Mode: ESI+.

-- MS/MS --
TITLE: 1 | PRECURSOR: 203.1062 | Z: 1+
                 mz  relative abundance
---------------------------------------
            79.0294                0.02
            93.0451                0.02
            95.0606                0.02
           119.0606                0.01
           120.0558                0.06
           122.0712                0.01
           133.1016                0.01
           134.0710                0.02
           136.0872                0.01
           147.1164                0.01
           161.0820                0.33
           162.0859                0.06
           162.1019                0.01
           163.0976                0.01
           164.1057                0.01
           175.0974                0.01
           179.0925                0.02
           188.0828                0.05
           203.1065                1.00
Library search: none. No confident formula. Small ions: 95.0606 C5H7N2+. tR 649 s.

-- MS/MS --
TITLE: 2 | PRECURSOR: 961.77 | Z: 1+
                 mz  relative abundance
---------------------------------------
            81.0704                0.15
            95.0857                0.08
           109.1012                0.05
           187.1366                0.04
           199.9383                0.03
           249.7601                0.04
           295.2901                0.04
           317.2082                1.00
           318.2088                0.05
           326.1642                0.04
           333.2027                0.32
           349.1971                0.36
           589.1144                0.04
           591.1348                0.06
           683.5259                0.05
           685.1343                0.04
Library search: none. No confident formula. Small ions: 95.0857 C7H11+, 81.0704 C6H9+. tR 640 s.

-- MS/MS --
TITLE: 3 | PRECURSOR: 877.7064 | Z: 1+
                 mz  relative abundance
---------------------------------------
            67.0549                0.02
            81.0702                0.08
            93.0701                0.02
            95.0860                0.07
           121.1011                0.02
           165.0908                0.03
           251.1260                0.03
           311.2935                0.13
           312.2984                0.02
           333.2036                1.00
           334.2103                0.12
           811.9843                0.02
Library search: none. No confident formula. Small ions: 95.0860 C7H11+, 81.0702 C6H9+. tR 654 s.

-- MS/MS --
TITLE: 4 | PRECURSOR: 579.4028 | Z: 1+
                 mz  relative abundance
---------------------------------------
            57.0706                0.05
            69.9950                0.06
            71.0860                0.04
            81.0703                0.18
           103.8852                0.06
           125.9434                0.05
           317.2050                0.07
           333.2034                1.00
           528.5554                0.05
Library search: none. No confident formula. Small ions: 81.0703 C6H9+, 57.0706 C4H9+. tR 656 s.

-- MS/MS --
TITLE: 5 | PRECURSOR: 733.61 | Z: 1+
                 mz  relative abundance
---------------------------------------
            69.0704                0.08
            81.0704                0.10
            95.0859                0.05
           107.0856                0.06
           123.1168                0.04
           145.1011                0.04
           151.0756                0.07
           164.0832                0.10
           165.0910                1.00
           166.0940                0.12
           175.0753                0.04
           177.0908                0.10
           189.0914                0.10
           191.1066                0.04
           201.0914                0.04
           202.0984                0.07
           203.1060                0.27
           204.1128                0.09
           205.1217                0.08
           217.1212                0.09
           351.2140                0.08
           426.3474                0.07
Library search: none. No confident formula. Small ions: 107.0856 C8H11+, 81.0704 C6H9+, 69.0704 C5H9+. tR 648 s.

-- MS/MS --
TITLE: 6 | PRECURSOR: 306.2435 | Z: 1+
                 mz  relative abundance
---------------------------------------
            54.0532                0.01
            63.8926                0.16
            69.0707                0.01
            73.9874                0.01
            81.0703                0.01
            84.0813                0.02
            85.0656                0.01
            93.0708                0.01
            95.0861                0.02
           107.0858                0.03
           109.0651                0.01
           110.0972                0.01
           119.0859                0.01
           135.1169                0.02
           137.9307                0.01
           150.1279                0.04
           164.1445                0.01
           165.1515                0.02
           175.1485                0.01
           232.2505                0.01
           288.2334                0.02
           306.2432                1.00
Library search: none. No confident formula. Small ions: 150.1279 C10H16N+, 119.0859 C9H11+, 110.0972 C7H12N+, 109.0651 C7H9O+, 107.0858 C8H11+, 95.0861 C7H11+, 84.0813 C5H10N+, 81.0703 C6H9+, 69.0707 C5H9+. tR 633 s.

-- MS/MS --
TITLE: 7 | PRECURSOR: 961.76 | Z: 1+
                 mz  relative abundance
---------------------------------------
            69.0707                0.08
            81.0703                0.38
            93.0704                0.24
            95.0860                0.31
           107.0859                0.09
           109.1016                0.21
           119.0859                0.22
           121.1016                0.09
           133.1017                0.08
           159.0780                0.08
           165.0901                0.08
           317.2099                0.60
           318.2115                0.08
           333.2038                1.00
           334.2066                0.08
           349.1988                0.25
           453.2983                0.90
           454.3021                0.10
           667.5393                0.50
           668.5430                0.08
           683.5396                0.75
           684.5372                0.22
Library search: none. No confident formula. Small ions: 119.0859 C9H11+, 109.1016 C8H13+, 107.0859 C8H11+, 95.0860 C7H11+, 93.0704 C7H9+, 81.0703 C6H9+. tR 619 s.

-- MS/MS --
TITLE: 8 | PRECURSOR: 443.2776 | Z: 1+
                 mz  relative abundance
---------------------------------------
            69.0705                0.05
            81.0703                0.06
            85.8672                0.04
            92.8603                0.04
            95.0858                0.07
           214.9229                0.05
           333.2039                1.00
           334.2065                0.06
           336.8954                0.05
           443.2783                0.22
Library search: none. No confident formula. Small ions: 95.0858 C7H11+, 81.0703 C6H9+, 69.0705 C5H9+. tR 657 s.

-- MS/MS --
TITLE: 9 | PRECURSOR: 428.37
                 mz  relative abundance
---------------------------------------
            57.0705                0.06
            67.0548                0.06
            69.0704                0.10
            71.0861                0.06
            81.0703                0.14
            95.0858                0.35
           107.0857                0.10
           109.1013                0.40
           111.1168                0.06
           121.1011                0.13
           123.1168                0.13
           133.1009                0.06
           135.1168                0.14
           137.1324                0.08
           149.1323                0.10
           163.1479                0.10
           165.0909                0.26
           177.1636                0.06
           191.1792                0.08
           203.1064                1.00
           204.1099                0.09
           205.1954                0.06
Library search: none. No confident formula. Small ions: 163.1479 C12H19+, 149.1323 C11H17+, 137.1324 C10H17+, 123.1168 C9H15+, 111.1168 C8H15+, 109.1013 C8H13+, 107.0857 C8H11+, 95.0858 C7H11+, 81.0703 C6H9+, 71.0861 C5H11+, 69.0704 C5H9+, 67.0548 C5H7+, 57.0705 C4H9+. tR 616 s.

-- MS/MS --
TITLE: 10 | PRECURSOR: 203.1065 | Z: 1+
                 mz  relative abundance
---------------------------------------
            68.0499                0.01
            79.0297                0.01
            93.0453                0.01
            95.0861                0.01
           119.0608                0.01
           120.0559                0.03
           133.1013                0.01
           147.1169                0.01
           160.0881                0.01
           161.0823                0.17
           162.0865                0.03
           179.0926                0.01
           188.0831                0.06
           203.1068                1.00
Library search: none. No confident formula. Small ions: 147.1169 C11H15+. tR 589 s.

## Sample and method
Organism: Euphorbiaceae
Mass spectrometer: Q-Exactive Plus
Study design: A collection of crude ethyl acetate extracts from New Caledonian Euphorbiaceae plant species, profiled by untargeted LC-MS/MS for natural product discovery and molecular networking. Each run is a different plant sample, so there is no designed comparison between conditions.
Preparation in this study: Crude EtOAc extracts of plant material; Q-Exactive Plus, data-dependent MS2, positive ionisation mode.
Extract: ethyl acetate
Setting: New Caledonia
Material: plant crude extract
Method: Q-Exactive Plus, ddMS2, positive mode
Project: New Caledonian Euphorbiaceae part1
Keywords: euphorbiaceae, new-caledonia
MassIVE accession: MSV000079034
